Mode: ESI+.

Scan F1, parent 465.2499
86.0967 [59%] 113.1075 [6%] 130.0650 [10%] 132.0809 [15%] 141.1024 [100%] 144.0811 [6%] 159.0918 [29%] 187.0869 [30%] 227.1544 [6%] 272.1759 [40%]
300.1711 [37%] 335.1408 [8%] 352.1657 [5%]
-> [M+H]+ of C26H32N4O4; a weak lead is CCC(C)C(N)C(=O)NC(Cc1c[nH]c2ccccc12)C(=O)NC(Cc1ccccc1)C(=O)O or something close to it. Class: Polypeptides. Eluted at 6.2 min.
Structure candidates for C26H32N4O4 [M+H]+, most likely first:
  CCC(C)C(N)C(=O)NC(Cc1c[nH]c2ccccc12)C(=O)NC(Cc1ccccc1)C(=O)O, p=0.53
  CC(C)CC(N)C(=O)NC(Cc1c[nH]c2ccccc12)C(=O)NC(Cc1ccccc1)C(=O)O, p=0.04
  not listed, p=0.43
Fragment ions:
  m/z 86.0967 C5H12N+
  m/z 113.1075 C6H13N2+
  m/z 130.0650 C9H8N+
  m/z 132.0809 C9H10N+
  m/z 141.1024 C7H13N2O+
  m/z 144.0811 C10H10N+
  m/z 159.0918 C10H11N2+
  m/z 187.0869 C11H11N2O+
  m/z 227.1544 C15H19N2+
  m/z 272.1759 C16H22N3O+
  m/z 300.1711 C17H22N3O2+
  m/z 352.1657 C20H22N3O3+

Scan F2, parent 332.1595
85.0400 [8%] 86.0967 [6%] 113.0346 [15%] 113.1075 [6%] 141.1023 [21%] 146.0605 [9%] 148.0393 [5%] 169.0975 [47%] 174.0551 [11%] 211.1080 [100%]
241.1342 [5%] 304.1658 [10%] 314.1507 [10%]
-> Tentative composition C17H22N3O4+. Eluted at 6.2 min.
Fragment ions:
  m/z 85.0400 C3H5N2O+
  m/z 86.0967 C5H12N+
  m/z 113.0346 C4H5N2O2+
  m/z 113.1075 C6H13N2+
  m/z 141.1023 C7H13N2O+
  m/z 146.0605 C9H8NO+
  m/z 148.0393 C8H6NO2+
  m/z 169.0975 C8H13N2O2+
  m/z 174.0551 C10H8NO2+
  m/z 211.1080 C10H15N2O3+
  m/z 241.1342 C15H17N2O+
  m/z 304.1658 C16H22N3O3+
  m/z 314.1507 C17H20N3O3+

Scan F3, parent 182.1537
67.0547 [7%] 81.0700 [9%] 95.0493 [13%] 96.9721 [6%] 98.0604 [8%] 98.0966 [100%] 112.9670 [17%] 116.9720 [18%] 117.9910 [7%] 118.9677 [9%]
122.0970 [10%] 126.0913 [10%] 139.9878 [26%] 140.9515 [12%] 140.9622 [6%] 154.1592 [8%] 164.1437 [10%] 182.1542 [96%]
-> Tentative composition C11H20NO+. Possibly formed in the source. Eluted at 6.3 min.
Fragment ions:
  m/z 67.0547 C5H7+
  m/z 81.0700 C6H9+
  m/z 95.0493 C6H7O+
  m/z 98.0604 C5H8NO+
  m/z 98.0966 C6H12N+
  m/z 122.0970 C8H12N+
  m/z 126.0913 C7H12NO+
  m/z 154.1592 C10H20N+
  m/z 164.1437 C11H18N+
  m/z 182.1542 precursor

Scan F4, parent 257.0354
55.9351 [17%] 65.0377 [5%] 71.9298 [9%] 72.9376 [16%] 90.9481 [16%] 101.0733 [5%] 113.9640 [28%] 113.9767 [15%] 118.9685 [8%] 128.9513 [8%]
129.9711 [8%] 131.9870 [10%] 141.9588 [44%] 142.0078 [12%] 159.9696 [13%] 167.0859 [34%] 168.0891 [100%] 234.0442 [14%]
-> Likely inorganic or metal-containing ion. Eluted at 6.3 min.

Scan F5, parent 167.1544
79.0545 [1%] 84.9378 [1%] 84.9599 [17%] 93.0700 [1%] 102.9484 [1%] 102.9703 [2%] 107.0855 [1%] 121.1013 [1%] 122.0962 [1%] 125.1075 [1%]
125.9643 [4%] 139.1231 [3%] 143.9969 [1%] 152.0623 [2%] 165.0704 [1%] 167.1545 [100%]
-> Tentative composition C10H19N2+. This spectrum alone may not be enough to confirm it. Eluted at 6.6 min.

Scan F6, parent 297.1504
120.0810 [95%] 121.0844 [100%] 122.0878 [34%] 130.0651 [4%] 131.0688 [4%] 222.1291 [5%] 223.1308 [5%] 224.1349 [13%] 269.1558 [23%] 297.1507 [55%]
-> Neutral losses: CO to 269.1558. Eluted at 7.0 min.

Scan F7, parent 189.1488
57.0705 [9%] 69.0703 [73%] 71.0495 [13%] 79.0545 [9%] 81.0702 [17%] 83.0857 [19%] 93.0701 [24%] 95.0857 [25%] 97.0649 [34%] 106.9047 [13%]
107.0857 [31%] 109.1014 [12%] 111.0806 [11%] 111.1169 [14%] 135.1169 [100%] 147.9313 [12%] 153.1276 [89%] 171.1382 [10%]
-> [M+H]+ of C10H20O3; a weak lead is 3-Hydroxydecanoic acid, CCCCCCCC(O)CC(=O)O or something close to it. Eluted at 7.3 min.
Structure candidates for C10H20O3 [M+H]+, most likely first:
  10-Hydroxydecanoic acid, O=C(O)CCCCCCCCCO, p=0.06
  3-Hydroxydecanoic acid, CCCCCCCC(O)CC(=O)O, p=0.05
  not listed, p=0.89
Fragment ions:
  m/z 57.0705 C4H9+
  m/z 69.0703 C5H9+
  m/z 71.0495 C4H7O+
  m/z 79.0545 C6H7+
  m/z 81.0702 C6H9+
  m/z 83.0857 C6H11+
  m/z 93.0701 C7H9+
  m/z 95.0857 C7H11+
  m/z 97.0649 C6H9O+
  m/z 107.0857 C8H11+
  m/z 109.1014 C8H13+
  m/z 111.0806 C7H11O+
  m/z 111.1169 C8H15+
  m/z 135.1169 C10H15+
  m/z 153.1276 C10H17O+
  m/z 171.1382 C10H19O2+

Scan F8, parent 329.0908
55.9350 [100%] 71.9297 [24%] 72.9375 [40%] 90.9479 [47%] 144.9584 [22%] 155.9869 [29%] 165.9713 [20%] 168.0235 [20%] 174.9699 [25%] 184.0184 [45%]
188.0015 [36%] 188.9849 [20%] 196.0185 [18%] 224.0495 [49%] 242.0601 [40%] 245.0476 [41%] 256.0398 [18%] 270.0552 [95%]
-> Likely iron adduct ion: FeC11H21N4O4+. Eluted at 7.3 min.

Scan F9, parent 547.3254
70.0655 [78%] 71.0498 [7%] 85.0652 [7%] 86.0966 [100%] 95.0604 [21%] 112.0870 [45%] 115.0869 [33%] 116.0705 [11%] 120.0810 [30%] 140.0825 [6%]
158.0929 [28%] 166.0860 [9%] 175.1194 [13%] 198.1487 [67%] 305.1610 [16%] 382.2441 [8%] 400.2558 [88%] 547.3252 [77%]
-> Small ions: 158.0929 C6H12N3O2+, 140.0825 C6H10N3O+, 120.0810 C8H10N+, 116.0705 C5H10NO2+, 115.0869 C5H11N2O+, 112.0870 C5H10N3+, 95.0604 C5H7N2+, 86.0966 C5H12N+, 85.0652 C5H9O+, 70.0655 C4H8N+. Often a marker: 120.0810 (phenylalanine immonium), 86.0966 (leucine or isoleucine immonium), 70.0655 (proline immonium); isomers are possible. Eluted at 7.4 min.

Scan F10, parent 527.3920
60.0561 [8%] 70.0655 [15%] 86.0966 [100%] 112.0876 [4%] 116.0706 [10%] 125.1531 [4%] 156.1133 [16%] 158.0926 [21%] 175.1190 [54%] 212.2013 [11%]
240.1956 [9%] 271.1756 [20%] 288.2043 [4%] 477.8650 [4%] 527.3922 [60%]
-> Ranked ion formulas (unconfirmed): C26H51N6O5+, score 0.18. Small ions: 158.0926 C6H12N3O2+, 156.1133 C7H14N3O+, 116.0706 C5H10NO2+, 86.0966 C5H12N+, 70.0655 C4H8N+. Often a marker: 86.0966 (leucine or isoleucine immonium); isomers are possible. Eluted at 7.8 min.

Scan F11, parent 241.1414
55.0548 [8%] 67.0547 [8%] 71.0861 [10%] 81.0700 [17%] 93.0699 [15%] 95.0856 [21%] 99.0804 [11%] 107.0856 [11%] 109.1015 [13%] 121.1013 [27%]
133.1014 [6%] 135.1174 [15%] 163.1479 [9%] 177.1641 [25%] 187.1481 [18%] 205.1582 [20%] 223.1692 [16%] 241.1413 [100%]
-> Probably MG 8:0, C11H22O4, as [M+Na]+. This ion alone may not settle the call. Eluted at 8.1 min.
Fragment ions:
  m/z 55.0548 C4H7+
  m/z 67.0547 C5H7+
  m/z 71.0861 C5H11+
  m/z 81.0700 C6H9+
  m/z 93.0699 C7H9+
  m/z 95.0856 C7H11+
  m/z 99.0804 C6H11O+
  m/z 107.0856 C8H11+
  m/z 109.1015 C8H13+
  m/z 121.1013 C9H13+
  m/z 133.1014 C10H13+
  m/z 135.1174 C10H15+
  m/z 241.1413 precursor

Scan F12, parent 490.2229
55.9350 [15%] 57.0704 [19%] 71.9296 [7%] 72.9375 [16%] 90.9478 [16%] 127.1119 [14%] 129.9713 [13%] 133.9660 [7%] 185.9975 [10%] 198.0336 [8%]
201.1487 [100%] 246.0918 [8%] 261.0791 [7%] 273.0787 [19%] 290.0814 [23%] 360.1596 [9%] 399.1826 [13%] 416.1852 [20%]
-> Ranked ion formulas (unconfirmed): C29H32NO6+, score 0.71. Under C29H32NO6+: main product ions: 416.1852 C26H26NO4+, 360.1596 C23H22NO3+, 290.0814 C18H12NO3+, 246.0918 C17H12NO+, 201.1487 C11H21O3+, 127.1119 C8H15O+, 57.0704 C4H9+. Eluted at 8.1 min.

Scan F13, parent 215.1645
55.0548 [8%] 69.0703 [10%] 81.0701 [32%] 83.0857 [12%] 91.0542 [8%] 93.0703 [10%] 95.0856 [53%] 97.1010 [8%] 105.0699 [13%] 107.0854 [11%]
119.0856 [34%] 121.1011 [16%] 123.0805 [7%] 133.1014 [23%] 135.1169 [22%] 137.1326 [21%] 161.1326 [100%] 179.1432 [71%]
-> Likely formula C12H22O3 ([M+H]+, ion C12H23O3+). Eluted at 8.3 min.
Fragment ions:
  m/z 55.0548 C4H7+
  m/z 69.0703 C5H9+
  m/z 81.0701 C6H9+
  m/z 83.0857 C6H11+
  m/z 91.0542 C7H7+
  m/z 93.0703 C7H9+
  m/z 95.0856 C7H11+
  m/z 97.1010 C7H13+
  m/z 105.0699 C8H9+
  m/z 107.0854 C8H11+
  m/z 119.0856 C9H11+
  m/z 121.1011 C9H13+
  m/z 133.1014 C10H13+
  m/z 135.1169 C10H15+
  m/z 137.1326 C10H17+
  m/z 161.1326 C12H17+
  m/z 179.1432 C12H19O+

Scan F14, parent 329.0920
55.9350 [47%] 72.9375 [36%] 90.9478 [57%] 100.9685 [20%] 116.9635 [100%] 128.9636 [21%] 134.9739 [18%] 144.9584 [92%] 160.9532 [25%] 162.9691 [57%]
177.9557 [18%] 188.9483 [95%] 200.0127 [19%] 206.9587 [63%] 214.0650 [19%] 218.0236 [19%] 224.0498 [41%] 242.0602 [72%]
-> Likely iron adduct ion: FeC13H23NO5+. Eluted at 8.5 min.

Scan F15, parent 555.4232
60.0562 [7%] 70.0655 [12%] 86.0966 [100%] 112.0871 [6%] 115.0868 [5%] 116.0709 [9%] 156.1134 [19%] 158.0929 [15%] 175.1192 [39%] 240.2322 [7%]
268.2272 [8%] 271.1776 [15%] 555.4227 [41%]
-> Small ions: 158.0929 C6H12N3O2+, 156.1134 C7H14N3O+, 116.0709 C5H10NO2+, 115.0868 C5H11N2O+, 112.0871 C5H10N3+, 86.0966 C5H12N+, 70.0655 C4H8N+. Often a marker: 86.0966 (leucine or isoleucine immonium); isomers are possible. Eluted at 8.8 min.

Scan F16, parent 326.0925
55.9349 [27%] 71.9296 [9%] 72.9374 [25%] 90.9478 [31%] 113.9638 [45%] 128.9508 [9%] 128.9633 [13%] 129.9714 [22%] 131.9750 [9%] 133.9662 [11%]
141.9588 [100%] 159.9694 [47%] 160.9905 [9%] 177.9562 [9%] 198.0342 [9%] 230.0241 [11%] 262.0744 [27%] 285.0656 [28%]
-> Likely iron adduct ion: FeC13H22N2O4+. Eluted at 9.0 min.

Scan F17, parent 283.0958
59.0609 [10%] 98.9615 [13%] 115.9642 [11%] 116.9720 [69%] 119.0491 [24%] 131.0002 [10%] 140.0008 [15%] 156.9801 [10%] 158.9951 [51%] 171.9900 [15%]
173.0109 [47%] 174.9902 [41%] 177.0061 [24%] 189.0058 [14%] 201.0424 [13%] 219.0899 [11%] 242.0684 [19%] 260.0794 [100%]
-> Small ions: 59.0609 C2H7N2+. Eluted at 9.0 min.

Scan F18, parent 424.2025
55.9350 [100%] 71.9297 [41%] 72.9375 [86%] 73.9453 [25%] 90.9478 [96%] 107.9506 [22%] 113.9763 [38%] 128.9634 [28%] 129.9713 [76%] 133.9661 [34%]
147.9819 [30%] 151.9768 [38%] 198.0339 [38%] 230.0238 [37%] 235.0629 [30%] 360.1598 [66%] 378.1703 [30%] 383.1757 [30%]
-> Likely iron adduct ion: FeC17H39N3O3Cl+. Eluted at 9.0 min.

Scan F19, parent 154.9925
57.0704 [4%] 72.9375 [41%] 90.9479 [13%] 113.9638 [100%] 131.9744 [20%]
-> Likely inorganic or metal-containing ion. Eluted at 9.0 min.

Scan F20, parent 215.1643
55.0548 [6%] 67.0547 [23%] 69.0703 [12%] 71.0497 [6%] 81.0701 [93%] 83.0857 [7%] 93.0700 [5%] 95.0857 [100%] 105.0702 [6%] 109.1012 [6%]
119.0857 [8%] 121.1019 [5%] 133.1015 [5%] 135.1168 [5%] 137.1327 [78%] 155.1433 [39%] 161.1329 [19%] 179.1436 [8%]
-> Likely formula C12H22O3 ([M+H]+, ion C12H23O3+). Eluted at 9.2 min.
Fragment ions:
  m/z 55.0548 C4H7+
  m/z 67.0547 C5H7+
  m/z 69.0703 C5H9+
  m/z 71.0497 C4H7O+
  m/z 81.0701 C6H9+
  m/z 83.0857 C6H11+
  m/z 93.0700 C7H9+
  m/z 95.0857 C7H11+
  m/z 105.0702 C8H9+
  m/z 109.1012 C8H13+
  m/z 119.0857 C9H11+
  m/z 121.1019 C9H13+
  m/z 133.1015 C10H13+
  m/z 135.1168 C10H15+
  m/z 137.1327 C10H17+
  m/z 155.1433 C10H19O+
  m/z 161.1329 C12H17+
  m/z 179.1436 C12H19O+

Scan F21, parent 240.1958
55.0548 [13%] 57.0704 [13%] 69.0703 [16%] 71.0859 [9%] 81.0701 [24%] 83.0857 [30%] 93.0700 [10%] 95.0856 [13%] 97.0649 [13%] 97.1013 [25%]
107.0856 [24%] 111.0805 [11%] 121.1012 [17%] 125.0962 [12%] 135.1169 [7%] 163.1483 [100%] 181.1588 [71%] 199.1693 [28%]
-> Tentative composition C14H26NO2+. Eluted at 9.3 min.
Fragment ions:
  m/z 55.0548 C4H7+
  m/z 57.0704 C4H9+
  m/z 69.0703 C5H9+
  m/z 71.0859 C5H11+
  m/z 81.0701 C6H9+
  m/z 83.0857 C6H11+
  m/z 93.0700 C7H9+
  m/z 95.0856 C7H11+
  m/z 97.0649 C6H9O+
  m/z 97.1013 C7H13+
  m/z 107.0856 C8H11+
  m/z 111.0805 C7H11O+
  m/z 121.1012 C9H13+
  m/z 125.0962 C8H13O+
  m/z 135.1169 C10H15+
  m/z 163.1483 C12H19+
  m/z 181.1588 C12H21O+
  m/z 199.1693 C12H23O2+

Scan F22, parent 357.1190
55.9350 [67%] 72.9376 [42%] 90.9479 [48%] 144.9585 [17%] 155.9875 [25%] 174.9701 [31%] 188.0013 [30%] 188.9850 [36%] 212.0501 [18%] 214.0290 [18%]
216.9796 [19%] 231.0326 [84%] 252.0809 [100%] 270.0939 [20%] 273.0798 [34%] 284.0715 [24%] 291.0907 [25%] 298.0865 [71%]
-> Likely iron adduct ion: FeC11H26N4O4Na+. Eluted at 9.3 min.

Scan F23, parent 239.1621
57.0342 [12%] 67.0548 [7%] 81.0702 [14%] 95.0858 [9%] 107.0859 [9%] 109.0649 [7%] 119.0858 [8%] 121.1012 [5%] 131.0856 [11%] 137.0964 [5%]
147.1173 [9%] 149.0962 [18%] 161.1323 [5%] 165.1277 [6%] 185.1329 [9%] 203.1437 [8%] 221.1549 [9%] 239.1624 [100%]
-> Likely formula C12H24O3 ([M+Na]+, ion C12H24NaO3+). This ion alone may not settle the call. Eluted at 9.3 min.
Fragment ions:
  m/z 57.0342 C3H5O+
  m/z 67.0548 C5H7+
  m/z 81.0702 C6H9+
  m/z 95.0858 C7H11+
  m/z 107.0859 C8H11+
  m/z 109.0649 C7H9O+
  m/z 119.0858 C9H11+
  m/z 121.1012 C9H13+
  m/z 137.0964 C9H13O+
  m/z 147.1173 C11H15+
  m/z 161.1323 C12H17+
  m/z 165.1277 C11H17O+
  m/z 239.1624 precursor

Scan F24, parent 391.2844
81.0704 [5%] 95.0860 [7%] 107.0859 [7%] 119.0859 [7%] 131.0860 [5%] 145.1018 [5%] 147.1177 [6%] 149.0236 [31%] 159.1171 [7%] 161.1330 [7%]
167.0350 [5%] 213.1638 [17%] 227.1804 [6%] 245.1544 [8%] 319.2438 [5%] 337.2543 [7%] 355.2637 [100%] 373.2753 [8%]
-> Likely 12-Ketolithocholic acid, CC(CCC(=O)O)C1CCC2C3CCC4CC(O)CCC4(C)C3CC(=O)C12C or a close isomer (C24H38O4, [M+H]+). Class: Steroids and steroid derivatives. Eluted at 9.4 min.
Structure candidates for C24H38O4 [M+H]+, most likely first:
  12-Ketolithocholic acid, CC(CCC(=O)O)C1CCC2C3CCC4CC(O)CCC4(C)C3CC(=O)C12C, p=0.28
  3beta-Hydroxy-11-oxo-5beta-cholan-24-oic Acid, CC(CCC(=O)O)C1CCC2C3CCC4CC(O)CCC4(C)C3C(=O)CC12C, p=0.12
  3alpha,7beta-Dihydroxy-5beta-chol-22-en-24-oic Acid, CC(C=CC(=O)O)C1CCC2C3C(O)CC4CC(O)CCC4(C)C3CCC12C, p=0.06
  7beta-Hydroxy-12-oxo-5beta-cholan-24-oic Acid, CC(CCC(=O)O)C1CCC2C3C(O)CC4CCCCC4(C)C3CC(=O)C12C, p=0.05
  not listed, p=0.49
Fragment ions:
  m/z 81.0704 C6H9+
  m/z 95.0860 C7H11+
  m/z 107.0859 C8H11+
  m/z 119.0859 C9H11+
  m/z 131.0860 C10H11+
  m/z 145.1018 C11H13+
  m/z 147.1177 C11H15+
  m/z 149.0236 C8H5O3+
  m/z 159.1171 C12H15+
  m/z 161.1330 C12H17+
  m/z 167.0350 C8H7O4+
  m/z 213.1638 C16H21+
  m/z 227.1804 C17H23+
  m/z 245.1544 C16H21O2+
  m/z 355.2637 C24H35O2+
  m/z 373.2753 C24H37O3+

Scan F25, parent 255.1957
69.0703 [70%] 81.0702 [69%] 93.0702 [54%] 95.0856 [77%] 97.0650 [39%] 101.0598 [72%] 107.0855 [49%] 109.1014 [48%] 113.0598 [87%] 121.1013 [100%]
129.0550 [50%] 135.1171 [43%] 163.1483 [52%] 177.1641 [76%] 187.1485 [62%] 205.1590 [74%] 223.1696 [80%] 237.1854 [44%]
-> [M+H-H2O]+ of C15H28O4; a weak lead is 14-methoxy-14-oxotetradecanoic acid, COC(=O)CCCCCCCCCCCCC(=O)O or something close to it. Eluted at 9.8 min.
Structure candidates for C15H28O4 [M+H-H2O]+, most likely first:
  14-methoxy-14-oxotetradecanoic acid, COC(=O)CCCCCCCCCCCCC(=O)O, p=0.37
  not listed, p=0.63
Fragment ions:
  m/z 69.0703 C5H9+
  m/z 81.0702 C6H9+
  m/z 93.0702 C7H9+
  m/z 95.0856 C7H11+
  m/z 97.0650 C6H9O+
  m/z 101.0598 C5H9O2+
  m/z 107.0855 C8H11+
  m/z 109.1014 C8H13+
  m/z 113.0598 C6H9O2+
  m/z 121.1013 C9H13+
  m/z 129.0550 C6H9O3+
  m/z 135.1171 C10H15+
  m/z 163.1483 C12H19+
  m/z 177.1641 C13H21+
  m/z 187.1485 C14H19+
  m/z 205.1590 C14H21O+
  m/z 223.1696 C14H23O2+
  m/z 237.1854 C15H25O2+

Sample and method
Mass spectrometer: Q Exactive
Study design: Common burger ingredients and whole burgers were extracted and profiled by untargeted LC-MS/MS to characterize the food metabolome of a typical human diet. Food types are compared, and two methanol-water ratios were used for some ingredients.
Material: Cheese
Extract: methanol-water 1:1
Method: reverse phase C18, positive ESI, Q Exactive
Project: Burger ingredients common human diet
Accession: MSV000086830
